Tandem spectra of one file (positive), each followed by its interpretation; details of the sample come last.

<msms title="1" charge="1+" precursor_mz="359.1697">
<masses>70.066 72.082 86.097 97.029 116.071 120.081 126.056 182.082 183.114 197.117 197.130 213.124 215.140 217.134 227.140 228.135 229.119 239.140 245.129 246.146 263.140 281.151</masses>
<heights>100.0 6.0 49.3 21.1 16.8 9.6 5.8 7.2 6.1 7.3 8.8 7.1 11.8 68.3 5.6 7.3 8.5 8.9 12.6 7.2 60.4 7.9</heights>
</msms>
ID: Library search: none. Formula: undetermined. By mass alone: 126.056 C6H8NO2+, 120.081 C8H10N+, 116.071 C5H10NO2+, 97.029 C5H5O2+, 86.097 C5H12N+, 72.082 C4H10N+, 70.066 C4H8N+. RT = 458 s

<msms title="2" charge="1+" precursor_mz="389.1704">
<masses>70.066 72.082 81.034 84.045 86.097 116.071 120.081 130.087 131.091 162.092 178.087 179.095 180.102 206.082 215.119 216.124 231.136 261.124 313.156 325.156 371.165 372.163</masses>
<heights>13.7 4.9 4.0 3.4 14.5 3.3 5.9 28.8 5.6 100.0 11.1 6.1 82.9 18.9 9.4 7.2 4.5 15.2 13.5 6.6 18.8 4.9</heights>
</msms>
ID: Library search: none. Ranked ion formulas (unconfirmed): C20H25N2O6+ (score 0.73, explains 85%). Top candidate: [M+H]+ of C20H24N2O6. Under C20H25N2O6+: fragment formulas: 325.156 C19H21N2O3+, 313.156 C18H21N2O3+, 261.124 C14H17N2O3+, 231.136 C10H19N2O4+, 216.124 C10H18NO4+, 215.119 C13H15N2O+, 206.082 C11H12NO3+, 180.102 C10H14NO2+, 178.087 C10H12NO2+, 162.092 C10H12NO+, 130.087 C6H12NO2+, 120.081 C8H10N+, 86.097 C5H12N+, 72.082 C4H10N+, 70.066 C4H8N+. RT = 458 s

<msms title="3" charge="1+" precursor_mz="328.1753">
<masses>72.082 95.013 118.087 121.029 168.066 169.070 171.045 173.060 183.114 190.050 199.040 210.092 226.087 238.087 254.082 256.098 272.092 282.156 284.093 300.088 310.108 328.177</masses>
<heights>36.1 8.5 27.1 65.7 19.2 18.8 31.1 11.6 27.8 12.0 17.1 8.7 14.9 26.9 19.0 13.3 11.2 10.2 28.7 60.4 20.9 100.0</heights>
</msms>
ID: Probably not a sample metabolite as such: calcium adduct ion, CaC10H30N3O6+. (p = 0.53). RT = 458 s

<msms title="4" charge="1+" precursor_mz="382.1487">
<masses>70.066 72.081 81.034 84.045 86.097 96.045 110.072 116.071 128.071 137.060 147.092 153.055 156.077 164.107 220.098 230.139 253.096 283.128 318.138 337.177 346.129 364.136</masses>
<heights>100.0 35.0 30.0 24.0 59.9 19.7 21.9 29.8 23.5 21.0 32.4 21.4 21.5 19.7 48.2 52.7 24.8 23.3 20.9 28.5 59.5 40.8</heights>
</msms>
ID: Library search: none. Formula: undetermined. Precursor loses 2 H2O to 346.129, C6H10O5 to 220.098. By mass alone: 156.077 C6H10N3O2+, 147.092 C9H11N2+, 128.071 C6H10NO2+, 116.071 C5H10NO2+, 110.072 C5H8N3+, 96.045 C5H6NO+, 86.097 C5H12N+, 84.045 C4H6NO+, 81.034 C5H5O+, 72.081 C4H10N+, 70.066 C4H8N+. RT = 458 s

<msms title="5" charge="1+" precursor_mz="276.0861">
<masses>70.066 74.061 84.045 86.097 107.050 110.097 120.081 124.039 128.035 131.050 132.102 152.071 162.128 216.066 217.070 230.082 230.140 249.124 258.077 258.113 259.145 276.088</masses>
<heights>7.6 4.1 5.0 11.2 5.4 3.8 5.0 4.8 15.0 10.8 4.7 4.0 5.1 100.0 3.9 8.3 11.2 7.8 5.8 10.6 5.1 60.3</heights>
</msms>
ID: Tentative composition C14H14NO5+. This scan alone may not settle the call. (p = 0.73). RT = 459 s.
Peak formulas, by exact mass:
- 70.066 C4H8N+
- 74.061 C3H8NO+
- 84.045 C4H6NO+
- 107.050 C7H7O+
- 120.081 C8H10N+
- 124.039 C6H6NO2+
- 128.035 C5H6NO3+
- 131.050 C9H7O+
- 152.071 C8H10NO2+
- 216.066 C12H10NO3+
- 230.082 C13H12NO3+
- 258.077 C14H12NO4+
- 276.088 C14H14NO5+ (precursor)

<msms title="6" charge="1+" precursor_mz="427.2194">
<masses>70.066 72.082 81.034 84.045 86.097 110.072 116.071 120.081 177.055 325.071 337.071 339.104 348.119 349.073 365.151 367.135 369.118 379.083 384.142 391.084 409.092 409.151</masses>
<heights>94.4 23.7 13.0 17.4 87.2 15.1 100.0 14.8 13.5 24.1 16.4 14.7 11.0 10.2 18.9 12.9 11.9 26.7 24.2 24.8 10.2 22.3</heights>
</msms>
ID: Tentative composition C19H31N4O7+. This ion alone may not settle the call. (p = 0.62). RT = 458 s.
Peak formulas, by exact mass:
- 70.066 C4H8N+
- 72.082 C4H10N+
- 81.034 C5H5O+
- 84.045 C4H6NO+
- 86.097 C5H12N+
- 110.072 C5H8N3+
- 116.071 C5H10NO2+
- 120.081 C8H10N+
- 177.055 C10H9O3+

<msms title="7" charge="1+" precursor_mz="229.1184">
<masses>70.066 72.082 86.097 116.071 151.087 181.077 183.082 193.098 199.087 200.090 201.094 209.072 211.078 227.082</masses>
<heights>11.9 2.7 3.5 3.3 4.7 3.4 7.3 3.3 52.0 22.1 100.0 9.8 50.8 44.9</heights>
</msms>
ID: Composition C10H17N2O4+; not identified further. This scan alone may not settle the call. RT = 458 s

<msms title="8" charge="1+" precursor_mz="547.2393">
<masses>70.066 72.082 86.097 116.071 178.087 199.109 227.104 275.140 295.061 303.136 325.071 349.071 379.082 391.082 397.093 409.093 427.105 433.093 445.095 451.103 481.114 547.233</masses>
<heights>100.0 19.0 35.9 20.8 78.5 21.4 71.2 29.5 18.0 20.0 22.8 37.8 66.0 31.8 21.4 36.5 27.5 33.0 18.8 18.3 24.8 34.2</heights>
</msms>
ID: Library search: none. Formula: undetermined. By mass alone: 116.071 C5H10NO2+, 86.097 C5H12N+, 72.082 C4H10N+, 70.066 C4H8N+. RT = 458 s

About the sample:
Source given for the study: cereal vinegar sediment (food)
Acquired on: Q Exactive HF-X
Study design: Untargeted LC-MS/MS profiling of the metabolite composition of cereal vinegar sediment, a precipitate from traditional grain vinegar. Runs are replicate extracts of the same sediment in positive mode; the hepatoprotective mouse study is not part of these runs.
Material: cereal vinegar sediment
Method: positive mode, HSS T3, Q Exactive HF-X
Extract: 80% methanol
Study: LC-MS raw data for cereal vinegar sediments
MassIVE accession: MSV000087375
